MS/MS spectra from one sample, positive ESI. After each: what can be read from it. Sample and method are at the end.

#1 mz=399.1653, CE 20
57.070 = 66 C4H9+ / 75.103 = 39 / 89.060 = 44 C4H9O2+ / 111.044 = 58 C6H7O2+ / 117.085 = 77 / 129.055 = 95 C6H9O3+ / 146.984 = 41 / 159.117 = 999 C12H15+ / 178.225 = 110 / 199.073 = 193 / 199.112 = 122 C14H15O+ / 201.128 = 53 C14H17O+ / 203.070 = 48 C12H11O3+ / 223.095 = 96 / 223.131 = 198 / 225.138 = 38 / 257.151 = 38 / 271.024 = 43 / 271.133 = 54 C17H19O3+ / 281.117 = 45 C18H17O3+ / 283.027 = 54 / 283.133 = 49 C18H19O3+ / 299.127 = 62 C18H19O4+ / 299.162 = 136 / 313.037 = 43 / 317.138 = 56 / 332.999 = 40 / 341.030 = 70 / 343.083 = 44 / 345.134 = 72 C19H21O6+ loss of 3 H2O / 359.041 = 72 / 363.144 = 802 C19H23O7+ loss of 2 H2O / 364.148 = 42 / 371.078 = 53 / 376.110 = 44 / 399.165 = 167 precursor
Result: C19H27O9+; most likely C19H26O9 as [M+H]+. No structure assigned.

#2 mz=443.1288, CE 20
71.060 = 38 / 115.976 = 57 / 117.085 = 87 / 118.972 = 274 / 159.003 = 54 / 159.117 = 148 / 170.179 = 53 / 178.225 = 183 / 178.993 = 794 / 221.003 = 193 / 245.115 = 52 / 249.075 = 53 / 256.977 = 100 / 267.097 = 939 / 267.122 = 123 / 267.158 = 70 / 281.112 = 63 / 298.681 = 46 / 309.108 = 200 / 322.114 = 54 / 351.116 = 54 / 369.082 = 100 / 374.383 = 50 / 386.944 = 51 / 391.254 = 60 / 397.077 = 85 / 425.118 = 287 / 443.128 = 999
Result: Losses from the precursor: H2O to 425.118, C6H8O6 to 267.097. Fragments with one fitting formula: 159.117 C12H15+.

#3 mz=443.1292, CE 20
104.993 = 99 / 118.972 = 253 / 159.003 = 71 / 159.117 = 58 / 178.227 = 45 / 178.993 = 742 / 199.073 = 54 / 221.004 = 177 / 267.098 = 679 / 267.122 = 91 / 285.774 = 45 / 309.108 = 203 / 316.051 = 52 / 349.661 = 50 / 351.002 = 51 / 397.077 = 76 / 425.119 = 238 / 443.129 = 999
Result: Losses from the precursor: H2O to 425.119, C6H8O6 to 267.098. Fragments with one fitting formula: 159.117 C12H15+.

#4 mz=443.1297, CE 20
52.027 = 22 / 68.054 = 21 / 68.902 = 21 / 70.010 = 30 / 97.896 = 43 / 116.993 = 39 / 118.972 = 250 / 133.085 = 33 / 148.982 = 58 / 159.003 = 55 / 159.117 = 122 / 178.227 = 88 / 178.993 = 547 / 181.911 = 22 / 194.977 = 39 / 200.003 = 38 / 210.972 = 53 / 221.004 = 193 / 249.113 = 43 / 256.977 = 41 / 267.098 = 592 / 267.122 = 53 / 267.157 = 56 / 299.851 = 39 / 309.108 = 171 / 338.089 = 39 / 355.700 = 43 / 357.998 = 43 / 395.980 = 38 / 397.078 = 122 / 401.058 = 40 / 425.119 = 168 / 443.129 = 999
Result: Losses from the precursor: H2O to 425.119, C6H8O6 to 267.098. Fragments with one fitting formula: 159.117 C12H15+.

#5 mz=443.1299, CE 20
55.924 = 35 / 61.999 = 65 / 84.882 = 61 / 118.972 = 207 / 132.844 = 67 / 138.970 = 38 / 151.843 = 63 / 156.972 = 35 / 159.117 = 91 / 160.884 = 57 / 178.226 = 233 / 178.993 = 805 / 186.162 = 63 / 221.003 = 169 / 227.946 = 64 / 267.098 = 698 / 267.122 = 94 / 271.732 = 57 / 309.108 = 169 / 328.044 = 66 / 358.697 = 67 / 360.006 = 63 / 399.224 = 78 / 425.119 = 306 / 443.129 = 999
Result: Losses from the precursor: H2O to 425.119, C6H8O6 to 267.098. Fragments with one fitting formula: 159.117 C12H15+. Candidate ion formulas, none certain: C21H28ClO6S+ (63% of fragment height).

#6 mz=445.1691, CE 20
62.078 = 12 / 87.107 = 19 / 119.885 = 13 / 120.063 = 21 / 136.016 = 16 / 155.902 = 13 / 196.042 = 22 / 225.773 = 17 / 227.108 = 32 / 233.008 = 30 / 233.153 = 25 / 240.732 = 24 / 269.079 = 113 / 269.136 = 999 C12H22NaO5+ / 304.693 = 19 / 305.166 = 16 / 311.743 = 18 / 403.128 = 38 / 439.845 = 23 / 445.164 = 167 precursor
Result: Tentative composition C18H30NaO11+.

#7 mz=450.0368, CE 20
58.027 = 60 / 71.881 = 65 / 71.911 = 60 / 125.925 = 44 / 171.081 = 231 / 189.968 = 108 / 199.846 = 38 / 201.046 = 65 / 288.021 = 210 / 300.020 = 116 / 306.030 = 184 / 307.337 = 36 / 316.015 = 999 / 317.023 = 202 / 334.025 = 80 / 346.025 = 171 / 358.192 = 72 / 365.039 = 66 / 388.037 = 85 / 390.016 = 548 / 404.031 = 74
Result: Losses from the precursor: C2H4O2 to 390.016.

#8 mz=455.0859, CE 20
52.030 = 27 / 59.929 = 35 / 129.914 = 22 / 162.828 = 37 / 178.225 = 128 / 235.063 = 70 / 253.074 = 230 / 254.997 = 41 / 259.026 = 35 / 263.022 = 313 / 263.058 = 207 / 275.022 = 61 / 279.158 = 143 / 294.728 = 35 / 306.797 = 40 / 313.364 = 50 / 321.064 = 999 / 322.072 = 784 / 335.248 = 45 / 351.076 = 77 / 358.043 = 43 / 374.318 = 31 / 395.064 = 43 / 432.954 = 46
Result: Candidate ion formulas, none certain: C18H20N2O10P+ (66% of fragment height); C19H20ClN2O9+ (66% of fragment height); C20H20KN2O8+ (66% of fragment height).

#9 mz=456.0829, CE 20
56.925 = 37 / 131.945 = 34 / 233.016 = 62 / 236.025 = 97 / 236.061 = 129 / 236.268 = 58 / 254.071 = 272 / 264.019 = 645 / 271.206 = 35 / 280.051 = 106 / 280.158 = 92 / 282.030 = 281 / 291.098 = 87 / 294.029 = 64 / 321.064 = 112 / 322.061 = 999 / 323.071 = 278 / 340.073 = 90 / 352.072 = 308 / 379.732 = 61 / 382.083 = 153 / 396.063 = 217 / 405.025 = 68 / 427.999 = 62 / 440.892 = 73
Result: Losses from the precursor: C2H4O2 to 396.063, C2H2O3 to 382.083, C6H8O6 to 280.051.

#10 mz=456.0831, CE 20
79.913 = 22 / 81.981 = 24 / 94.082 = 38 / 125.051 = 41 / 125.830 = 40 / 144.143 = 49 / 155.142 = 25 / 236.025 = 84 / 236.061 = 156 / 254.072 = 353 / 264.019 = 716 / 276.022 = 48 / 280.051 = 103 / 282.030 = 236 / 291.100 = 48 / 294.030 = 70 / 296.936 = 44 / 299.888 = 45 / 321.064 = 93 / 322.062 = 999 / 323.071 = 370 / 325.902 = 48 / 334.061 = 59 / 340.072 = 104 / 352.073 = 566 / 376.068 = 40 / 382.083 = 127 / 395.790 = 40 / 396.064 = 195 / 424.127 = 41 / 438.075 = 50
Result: Losses from the precursor: C2H2O3 to 382.083, C6H8O6 to 280.051.

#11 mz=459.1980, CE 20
61.040 = 55 / 89.060 = 32 / 129.172 = 18 / 133.086 = 35 / 141.018 = 86 C6H5O4+ / 147.081 = 45 C10H11O+ / 147.854 = 16 / 159.029 = 56 C6H7O5+ / 159.117 = 615 C12H15+ / 177.127 = 21 / 187.112 = 42 C13H15O+ / 191.142 = 18 / 205.122 = 120 C13H17O2+ / 283.061 = 17 / 283.085 = 27 / 283.096 = 18 / 283.133 = 21 / 283.151 = 26 / 299.128 = 23 / 301.096 = 51 / 301.216 = 25 / 302.220 = 75 / 317.138 = 29 / 320.231 = 70 / 325.906 = 17 / 327.124 = 28 / 343.083 = 20 / 345.134 = 24 / 363.144 = 999 C19H23O7+ loss of CH8N2O3 / 376.008 = 30 / 381.155 = 61 C19H25O8+ loss of CH6N2O2 / 390.428 = 16 / 399.071 = 29 / 436.041 = 18 / 441.250 = 25 / 459.201 = 22 precursor
Result: Tentative composition C20H31N2O10+. This scan alone may not settle the call.

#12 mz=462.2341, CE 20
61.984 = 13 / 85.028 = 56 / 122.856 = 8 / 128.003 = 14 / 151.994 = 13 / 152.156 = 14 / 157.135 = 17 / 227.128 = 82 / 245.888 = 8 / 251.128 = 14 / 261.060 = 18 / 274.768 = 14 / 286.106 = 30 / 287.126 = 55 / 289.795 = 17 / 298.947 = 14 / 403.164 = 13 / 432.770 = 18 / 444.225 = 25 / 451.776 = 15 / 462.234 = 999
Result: Tentative composition C21H36NO10+. This scan alone may not settle the call.

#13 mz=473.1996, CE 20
70.067 = 11 / 73.977 = 11 / 99.039 = 18 / 163.831 = 15 / 169.061 = 26 / 178.229 = 32 / 180.102 = 24 / 181.061 = 18 / 279.157 = 32 / 282.095 = 19 / 282.905 = 22 / 297.168 = 999 C14H26NaO5+ / 311.159 = 17 / 353.147 = 18 / 376.999 = 19 / 377.090 = 44 / 411.238 = 20 / 473.202 = 320 precursor
Result: Tentative composition C20H34NaO11+.

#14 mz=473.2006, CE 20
59.049 = 16 / 89.060 = 14 / 103.076 = 31 / 133.086 = 19 / 138.089 = 10 / 147.102 = 14 / 262.145 = 19 / 279.158 = 23 / 290.680 = 10 / 297.168 = 999 C14H26NaO5+ / 321.155 = 13 / 353.145 = 23 / 368.268 = 10 / 417.278 = 11 / 473.201 = 264 precursor
Result: C20H34NaO11+; most likely C20H34O11 as [M+Na]+. No structure assigned.

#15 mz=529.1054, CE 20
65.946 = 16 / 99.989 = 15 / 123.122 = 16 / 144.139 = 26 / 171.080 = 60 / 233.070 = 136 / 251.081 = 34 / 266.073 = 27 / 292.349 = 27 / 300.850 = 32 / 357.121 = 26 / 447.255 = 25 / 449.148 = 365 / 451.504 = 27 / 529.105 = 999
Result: Losses from the precursor: SO3 to 449.148. Fragments with one fitting formula: 171.080 C12H11O+, 144.139 C8H18NO+.

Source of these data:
Organism listed for the study: Homo sapiens
Dataset: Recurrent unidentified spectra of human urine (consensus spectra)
